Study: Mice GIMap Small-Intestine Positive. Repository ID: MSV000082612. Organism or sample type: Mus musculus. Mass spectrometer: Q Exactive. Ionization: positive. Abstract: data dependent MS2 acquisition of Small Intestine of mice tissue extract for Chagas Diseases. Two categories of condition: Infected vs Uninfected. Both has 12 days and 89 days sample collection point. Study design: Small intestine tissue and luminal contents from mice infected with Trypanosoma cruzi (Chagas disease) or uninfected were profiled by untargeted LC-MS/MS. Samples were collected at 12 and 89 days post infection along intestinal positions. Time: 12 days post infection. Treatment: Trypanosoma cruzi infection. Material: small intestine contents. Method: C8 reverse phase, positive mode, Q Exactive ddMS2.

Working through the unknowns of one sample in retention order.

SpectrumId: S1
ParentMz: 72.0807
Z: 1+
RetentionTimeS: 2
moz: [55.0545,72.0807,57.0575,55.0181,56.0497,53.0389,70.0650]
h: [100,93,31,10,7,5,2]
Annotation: Composition C4H10N+; not identified further.
Assigned peaks: 55.0545 C4H7+ loss of NH3; 56.0497 C3H6N+ loss of CH4; 72.0807 precursor

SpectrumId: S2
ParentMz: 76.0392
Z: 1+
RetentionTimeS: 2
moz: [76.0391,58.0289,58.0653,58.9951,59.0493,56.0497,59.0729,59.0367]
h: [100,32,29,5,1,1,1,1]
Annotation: Ion C2H6NO2+, likely [M+H]+ of C2H5NO2; structure open.

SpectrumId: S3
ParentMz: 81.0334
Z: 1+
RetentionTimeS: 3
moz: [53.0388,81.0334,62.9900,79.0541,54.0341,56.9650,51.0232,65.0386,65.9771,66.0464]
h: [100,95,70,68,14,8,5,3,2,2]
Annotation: Tentative composition C5H5O+.

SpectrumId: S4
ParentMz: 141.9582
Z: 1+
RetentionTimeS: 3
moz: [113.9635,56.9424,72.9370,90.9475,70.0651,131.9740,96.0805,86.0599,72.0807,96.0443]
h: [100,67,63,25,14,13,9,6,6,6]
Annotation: Likely inorganic or metal-containing ion.

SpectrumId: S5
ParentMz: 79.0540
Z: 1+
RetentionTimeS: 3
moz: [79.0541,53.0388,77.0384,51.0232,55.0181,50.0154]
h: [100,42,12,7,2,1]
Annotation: Composition C6H7+; not identified further.
Assigned peaks: 51.0232 C4H3+ loss of C2H4; 53.0388 C4H5+ loss of C2H2; 79.0541 precursor

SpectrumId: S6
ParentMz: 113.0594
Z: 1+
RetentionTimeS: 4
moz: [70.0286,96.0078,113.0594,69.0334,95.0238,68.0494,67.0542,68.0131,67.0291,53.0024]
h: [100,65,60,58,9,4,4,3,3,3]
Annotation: Ion C6H9O2+, likely [M+H]+ of C6H8O2; structure open.

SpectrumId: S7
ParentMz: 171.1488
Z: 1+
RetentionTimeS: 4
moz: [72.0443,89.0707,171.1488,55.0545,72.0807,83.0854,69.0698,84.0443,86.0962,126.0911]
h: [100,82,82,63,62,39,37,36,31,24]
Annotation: Ion C9H19N2O+, likely [M+H]+ of C9H18N2O; structure open.
Structure candidates for C9H18N2O [M+H]+, most likely first: 3-Cyclohexyl-1,1-dimethylurea, CN(C)C(=O)NC1CCCCC1 (0.14); [(E)-hex-2-enyl] N,N-dimethylcarbamimidate, CCCC=CCOC(=N)N(C)C (0.04); something else (0.82)
Assigned peaks: 55.0545 C4H7+ loss of C5H12N2O; 69.0698 C5H9+ loss of C4H10N2O; 72.0443 C3H6NO+ loss of C6H13N; 72.0807 C4H10N+ loss of C5H9NO; 83.0854 C6H11+ loss of C3H8N2O; 84.0443 C4H6NO+ loss of C5H13N; 86.0962 C5H12N+ loss of C4H7NO; 89.0707 C3H9N2O+ loss of C6H10; 126.0911 C7H12NO+ loss of C2H7N; 171.1488 precursor

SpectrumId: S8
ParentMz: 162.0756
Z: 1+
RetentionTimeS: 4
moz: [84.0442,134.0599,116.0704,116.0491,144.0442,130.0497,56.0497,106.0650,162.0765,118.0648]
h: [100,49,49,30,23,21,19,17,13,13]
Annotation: Tentatively Glutamic acid gamma methyl ester, COC(=O)CCC(N)C(=O)O or a related isomer (C6H11NO4, [M+H]+). Class: Carboxylic acids and derivatives.
Structure candidates for C6H11NO4 [M+H]+, most likely first: Glutamic acid gamma methyl ester, COC(=O)CCC(N)C(=O)O (0.37); Aminoadipate, NC(CCCC(=O)O)C(=O)O (0.04); methyl glutamate, COC(=O)C(N)CCC(=O)O (0.03); something else (0.56)
Assigned peaks: 56.0497 C3H6N+ loss of C3H6O4; 84.0442 C4H6NO+ loss of C2H6O3; 116.0704 C5H10NO2+ loss of CH2O2; 130.0497 C5H8NO3+ loss of CH4O; 162.0765 precursor

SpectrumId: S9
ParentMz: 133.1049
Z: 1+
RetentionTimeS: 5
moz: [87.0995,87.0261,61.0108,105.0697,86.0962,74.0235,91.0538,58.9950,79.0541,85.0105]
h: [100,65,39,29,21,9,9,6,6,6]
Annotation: Composition C6H14NO2+; not identified further. What was isolated is the M+1 isotope of that ion.

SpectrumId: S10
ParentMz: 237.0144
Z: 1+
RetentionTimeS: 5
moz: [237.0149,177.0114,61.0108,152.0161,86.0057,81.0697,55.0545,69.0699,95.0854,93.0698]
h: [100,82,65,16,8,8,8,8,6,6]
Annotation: Tentatively 2-(4,5-dihydro-1,3-thiazol-2-yl)-1,3-benzothiazol-6-ol, Oc1ccc2nc(C3=NCCS3)sc2c1 (C10H8N2OS2, [M+H]+). Class: Benzothiazoles.
Structure candidates for C10H8N2OS2 [M+H]+, most likely first: 2-(4,5-dihydro-1,3-thiazol-2-yl)-1,3-benzothiazol-6-ol, Oc1ccc2nc(C3=NCCS3)sc2c1 (0.51); 2-(4,5-dihydro-1,3-thiazol-2-yl)-1,2-benzothiazol-3-one, O=c1c2ccccc2sn1C1=NCCS1 (0.04); 2-(4,5-dihydro-1,3-thiazol-2-yl)-1,3-benzothiazol-4-ol, Oc1cccc2sc(C3=NCCS3)nc12 (0.04); something else (0.41)
Assigned peaks: 61.0108 C2H5S+ loss of C8H4N2OS; 86.0057 C3H4NS+ loss of C7H5NOS; 152.0161 C7H6NOS+ loss of C3H3NS; 177.0114 C8H5N2OS+ loss of C2H4S; 237.0149 precursor

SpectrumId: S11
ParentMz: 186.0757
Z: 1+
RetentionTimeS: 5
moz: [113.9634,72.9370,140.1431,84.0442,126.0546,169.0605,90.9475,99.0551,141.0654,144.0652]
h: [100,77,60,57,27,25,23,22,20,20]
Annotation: Composition C8H12NO4+; not identified further. Much of the strong signal is not assigned to this ion.

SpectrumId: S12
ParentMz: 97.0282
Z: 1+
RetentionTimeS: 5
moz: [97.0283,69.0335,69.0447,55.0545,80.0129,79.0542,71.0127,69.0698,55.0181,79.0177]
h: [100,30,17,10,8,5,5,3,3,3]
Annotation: Ion C5H5O2+, likely [M+H]+ of C5H4O2; structure open.

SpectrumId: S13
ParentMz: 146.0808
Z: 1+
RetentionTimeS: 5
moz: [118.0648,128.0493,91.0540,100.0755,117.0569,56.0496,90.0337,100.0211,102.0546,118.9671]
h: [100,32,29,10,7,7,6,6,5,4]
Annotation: Tentative composition C6H12NO3+. This ion alone may not settle the call. Much of the strong signal is not assigned to this ion.

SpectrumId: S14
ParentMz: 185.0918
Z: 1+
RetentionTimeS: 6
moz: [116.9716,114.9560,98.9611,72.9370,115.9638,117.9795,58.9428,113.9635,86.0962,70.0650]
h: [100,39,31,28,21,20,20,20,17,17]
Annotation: Tentative composition C8H13N2O3+. Much of the strong signal is not assigned to this ion.

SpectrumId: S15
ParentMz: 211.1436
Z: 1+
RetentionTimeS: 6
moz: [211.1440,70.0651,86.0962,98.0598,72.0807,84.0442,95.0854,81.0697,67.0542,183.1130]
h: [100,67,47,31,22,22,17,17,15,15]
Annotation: [M+H]+ of C11H18N2O2; probably Cyclo(proline-leucine), CC(C)CC1NC(=O)C2CCCN2C1=O or a near isomer. Class: Carboxylic acids and derivatives.
Structure candidates for C11H18N2O2 [M+H]+, most likely first: Cyclo(proline-leucine), CC(C)CC1NC(=O)C2CCCN2C1=O (0.35); something else (0.65)
Assigned peaks: 67.0542 C5H7+ loss of C6H12N2O2; 70.0651 C4H8N+ loss of C7H11NO2; 72.0807 C4H10N+ loss of C7H9NO2; 81.0697 C6H9+ loss of C5H10N2O2; 84.0442 C4H6NO+ loss of C7H13NO; 86.0962 C5H12N+ loss of C6H7NO2; 95.0854 C7H11+ loss of C4H8N2O2; 98.0598 C5H8NO+ loss of C6H11NO; 183.1130 C9H15N2O2+ loss of C2H4; 211.1440 precursor

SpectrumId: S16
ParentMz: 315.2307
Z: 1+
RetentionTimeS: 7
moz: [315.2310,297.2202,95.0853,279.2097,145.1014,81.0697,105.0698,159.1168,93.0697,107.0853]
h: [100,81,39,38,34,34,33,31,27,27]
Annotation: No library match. No confident formula. Precursor loses H2O to 297.2202, 2 H2O to 279.2097. By mass alone: 159.1168 C12H15+, 145.1014 C11H13+, 107.0853 C8H11+, 105.0698 C8H9+, 95.0853 C7H11+, 93.0697 C7H9+, 81.0697 C6H9+.

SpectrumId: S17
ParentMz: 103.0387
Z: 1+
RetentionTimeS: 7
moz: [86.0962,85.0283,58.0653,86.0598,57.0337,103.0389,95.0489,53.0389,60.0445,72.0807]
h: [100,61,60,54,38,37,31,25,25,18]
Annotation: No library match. No confident formula. Precursor loses H2O to 85.0283, CH2O2 to 57.0337. By mass alone: 85.0283 C4H5O2+, 57.0337 C3H5O+, 53.0389 C4H5+.

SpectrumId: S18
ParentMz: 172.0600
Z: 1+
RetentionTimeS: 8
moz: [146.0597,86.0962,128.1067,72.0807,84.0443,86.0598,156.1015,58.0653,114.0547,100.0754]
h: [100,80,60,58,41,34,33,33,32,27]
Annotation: Tentative composition C7H10NO4+.
Assigned peaks: 58.0653 C3H8N+ loss of C4H2O4; 72.0807 C4H10N+ loss of C3O4; 84.0443 C4H6NO+ loss of C3H4O3; 86.0598 C4H8NO+ loss of C3H2O3; 100.0754 C5H10NO+ loss of C2O3; 114.0547 C5H8NO2+ loss of C2H2O2

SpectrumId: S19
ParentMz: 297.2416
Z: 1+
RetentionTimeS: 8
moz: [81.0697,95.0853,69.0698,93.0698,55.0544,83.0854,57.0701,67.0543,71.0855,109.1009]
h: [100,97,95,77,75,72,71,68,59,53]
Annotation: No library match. No confident formula. By mass alone: 109.1009 C8H13+, 95.0853 C7H11+, 93.0698 C7H9+, 83.0854 C6H11+, 81.0697 C6H9+, 71.0855 C5H11+, 69.0698 C5H9+, 67.0543 C5H7+, 57.0701 C4H9+, 55.0544 C4H7+.

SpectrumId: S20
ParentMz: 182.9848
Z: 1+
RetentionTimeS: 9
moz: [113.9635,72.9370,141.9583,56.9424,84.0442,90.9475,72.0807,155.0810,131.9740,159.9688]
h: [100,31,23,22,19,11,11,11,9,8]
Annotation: Likely inorganic or metal-containing ion.

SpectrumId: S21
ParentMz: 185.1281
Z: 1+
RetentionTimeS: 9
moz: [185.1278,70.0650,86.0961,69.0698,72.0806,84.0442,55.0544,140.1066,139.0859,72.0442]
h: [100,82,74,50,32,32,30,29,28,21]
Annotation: Tentative composition C9H17N2O2+.
Structure candidates for C9H16N2O2 [M+H]+, most likely first: 3-methyl-6-(2-methylpropyl)piperazine-2,5-dione, CC(C)CC1NC(=O)C(C)NC1=O (0.10); 3-[(2S)-Butan-2-yl]-6-methylpiperazine-2,5-dione, CCC(C)C1NC(=O)C(C)NC1=O (0.08); something else (0.82)
Assigned peaks: 55.0544 C4H7+ loss of C5H10N2O2; 69.0698 C5H9+ loss of C4H8N2O2; 70.0650 C4H8N+ loss of C5H9NO2; 72.0442 C3H6NO+ loss of C6H11NO; 72.0806 C4H10N+ loss of C5H7NO2; 84.0442 C4H6NO+ loss of C5H11NO; 86.0961 C5H12N+ loss of C4H5NO2; 139.0859 C7H11N2O+ loss of C2H6O; 140.1066 C8H14NO+ loss of CH3NO; 185.1278 precursor

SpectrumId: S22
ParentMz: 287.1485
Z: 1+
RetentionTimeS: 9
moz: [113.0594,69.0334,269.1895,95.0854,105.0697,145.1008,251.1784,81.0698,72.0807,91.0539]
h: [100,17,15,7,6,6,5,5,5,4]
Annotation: Tentatively C=C(C)C(=O)OCCOCCOCCOC(=O)C(=C)C (C14H22O6, [M+H]+).
Structure candidates for C14H22O6 [M+H]+, most likely first: C=C(C)C(=O)OCCOCCOCCOC(=O)C(=C)C (0.60); C=C(C)C(=O)OC(C)OCCOC(C)OC(=O)C(=C)C (0.06); CC=CC(=O)OCCOCCOCCOC(=O)C=CC (0.03); something else (0.31)
Assigned peaks: 69.0334 C4H5O+; 81.0698 C6H9+; 91.0539 C7H7+ loss of C7H16O6; 95.0854 C7H11+ loss of C7H12O6; 105.0697 C8H9+ loss of C6H14O6; 113.0594 C6H9O2+ loss of C8H14O4; 145.1008 C11H13+ loss of C3H10O6

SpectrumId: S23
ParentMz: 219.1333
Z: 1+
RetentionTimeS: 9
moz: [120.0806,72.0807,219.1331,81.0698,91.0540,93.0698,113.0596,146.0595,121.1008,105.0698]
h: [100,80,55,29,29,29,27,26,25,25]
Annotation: Ion C9H19N2O4+, likely [M+H]+ of C9H18N2O4; structure open. Class: Carboxylic acids and derivatives.
Assigned peaks: 72.0807 C4H10N+ loss of C5H9NO4; 81.0698 C6H9+ loss of C3H10N2O4; 91.0540 C7H7+ loss of C2H12N2O4; 93.0698 C7H9+ loss of C2H10N2O4; 105.0698 C8H9+ loss of CH10N2O4; 113.0596 C6H9O2+ loss of C3H10N2O2; 120.0806 C8H10N+ loss of CH9NO4; 219.1331 precursor

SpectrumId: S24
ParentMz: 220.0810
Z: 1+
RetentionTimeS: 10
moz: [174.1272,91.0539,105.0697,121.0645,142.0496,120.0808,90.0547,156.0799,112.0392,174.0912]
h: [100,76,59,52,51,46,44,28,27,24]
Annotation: Ion C8H14NO6+, likely [M+H]+ of C8H13NO6; structure open.

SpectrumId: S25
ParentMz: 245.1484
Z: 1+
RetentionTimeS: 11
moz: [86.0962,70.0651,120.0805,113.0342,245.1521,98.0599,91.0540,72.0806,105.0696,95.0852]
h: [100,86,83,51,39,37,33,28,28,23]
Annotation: Tentative composition C11H21N2O4+. This scan alone may not settle the call.
Assigned peaks: 70.0651 C4H8N+ loss of C7H13NO4; 72.0806 C4H10N+ loss of C7H11NO4; 86.0962 C5H12N+ loss of C6H9NO4; 91.0540 C7H7+ loss of C4H14N2O4; 95.0852 C7H11+ loss of C4H10N2O4; 98.0599 C5H8NO+ loss of C6H13NO3; 105.0696 C8H9+ loss of C3H12N2O4; 113.0342 C4H5N2O2+ loss of C7H16O2; 120.0805 C8H10N+ loss of C3H11NO4

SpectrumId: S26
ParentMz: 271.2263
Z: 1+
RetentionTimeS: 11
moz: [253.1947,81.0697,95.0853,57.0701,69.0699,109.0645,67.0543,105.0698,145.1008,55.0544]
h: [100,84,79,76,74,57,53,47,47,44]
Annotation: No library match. No confident formula. By mass alone: 95.0853 C7H11+, 81.0697 C6H9+, 69.0699 C5H9+, 67.0543 C5H7+, 57.0701 C4H9+, 55.0544 C4H7+.

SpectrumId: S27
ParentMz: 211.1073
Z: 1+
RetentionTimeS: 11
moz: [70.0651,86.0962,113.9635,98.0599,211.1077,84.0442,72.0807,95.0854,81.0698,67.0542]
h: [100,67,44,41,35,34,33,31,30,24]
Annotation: Tentative composition C10H15N2O3+.
Structure candidates for C10H14N2O3 [M+H]+, most likely first: Aprobarbital, C=CCC1(C(C)C)C(=O)NC(=O)NC1=O (0.28); something else (0.72)
Assigned peaks: 67.0542 C5H7+ loss of C5H8N2O3; 70.0651 C4H8N+ loss of C6H7NO3; 72.0807 C4H10N+ loss of C6H5NO3; 81.0698 C6H9+ loss of C4H6N2O3; 84.0442 C4H6NO+ loss of C6H9NO2; 86.0962 C5H12N+ loss of C5H3NO3; 95.0854 C7H11+ loss of C3H4N2O3; 98.0599 C5H8NO+ loss of C5H7NO2; 211.1077 precursor

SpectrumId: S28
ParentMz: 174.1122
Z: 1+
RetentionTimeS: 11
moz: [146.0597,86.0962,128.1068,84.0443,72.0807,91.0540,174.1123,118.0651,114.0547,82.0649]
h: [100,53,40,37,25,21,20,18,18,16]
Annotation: Ion C8H16NO3+, likely [M+H]+ of C8H15NO3; structure open. Class: Carboxylic acids and derivatives.
Structure candidates for C8H15NO3 [M+H]+, most likely first: N-acetyl-l-leucine, CC(=O)NC(CC(C)C)C(=O)O (0.35); N-Acetyl-allo-isoleucine, CCC(C)C(NC(C)=O)C(=O)O (0.07); N-acetyl-d-norleucine, CCCCC(NC(C)=O)C(=O)O (0.04); something else (0.54)
Assigned peaks: 72.0807 C4H10N+ loss of C4H6O3; 82.0649 C5H8N+ loss of C3H8O3; 84.0443 C4H6NO+ loss of C4H10O2; 86.0962 C5H12N+ loss of C3H4O3; 91.0540 C7H7+ loss of CH9NO3; 114.0547 C5H8NO2+ loss of C3H8O; 128.1068 C7H14NO+ loss of CH2O2; 174.1123 precursor

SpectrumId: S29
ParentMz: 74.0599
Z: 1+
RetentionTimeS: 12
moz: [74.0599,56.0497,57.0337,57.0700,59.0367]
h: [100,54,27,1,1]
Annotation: Ion C3H8NO+, likely [M+H]+ of C3H7NO; structure open.
Structure candidates for C3H7NO [M+H]+, most likely first: Aminoacetone, CC(=O)CN (0.32); something else (0.68)
Assigned peaks: 56.0497 C3H6N+ loss of H2O; 57.0337 C3H5O+ loss of NH3; 74.0599 precursor

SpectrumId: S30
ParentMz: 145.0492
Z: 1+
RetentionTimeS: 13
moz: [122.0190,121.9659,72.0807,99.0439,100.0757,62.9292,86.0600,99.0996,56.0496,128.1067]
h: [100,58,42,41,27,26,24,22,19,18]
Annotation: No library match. No confident formula. Precursor loses CH2O2 to 99.0439. By mass alone: 99.0439 C5H7O2+.

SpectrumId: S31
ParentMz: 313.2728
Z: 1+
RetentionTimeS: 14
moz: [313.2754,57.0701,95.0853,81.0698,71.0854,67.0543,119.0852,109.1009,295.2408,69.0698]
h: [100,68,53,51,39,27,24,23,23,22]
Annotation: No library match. No confident formula. By mass alone: 109.1009 C8H13+, 95.0853 C7H11+, 81.0698 C6H9+, 71.0854 C5H11+, 69.0698 C5H9+, 67.0543 C5H7+, 57.0701 C4H9+.

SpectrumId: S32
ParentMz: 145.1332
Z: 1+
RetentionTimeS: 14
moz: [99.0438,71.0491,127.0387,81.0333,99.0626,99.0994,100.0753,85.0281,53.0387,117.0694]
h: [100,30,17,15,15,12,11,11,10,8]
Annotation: Composition C7H17N2O+; not identified further. This scan alone may not settle the call. Much of the strong signal is not assigned to this ion.

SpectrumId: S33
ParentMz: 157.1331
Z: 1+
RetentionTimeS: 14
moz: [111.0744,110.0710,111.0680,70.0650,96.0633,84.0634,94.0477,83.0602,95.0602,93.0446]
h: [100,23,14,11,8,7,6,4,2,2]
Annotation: Tentative composition C8H17N2O+. This scan alone may not settle the call. Much of the strong signal is not assigned to this ion.

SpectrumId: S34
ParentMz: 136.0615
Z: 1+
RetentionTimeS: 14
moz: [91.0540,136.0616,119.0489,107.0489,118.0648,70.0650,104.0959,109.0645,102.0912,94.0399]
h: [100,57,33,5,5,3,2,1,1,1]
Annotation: Composition C5H6N5+; not identified further. Much of the strong signal is not assigned to this ion.
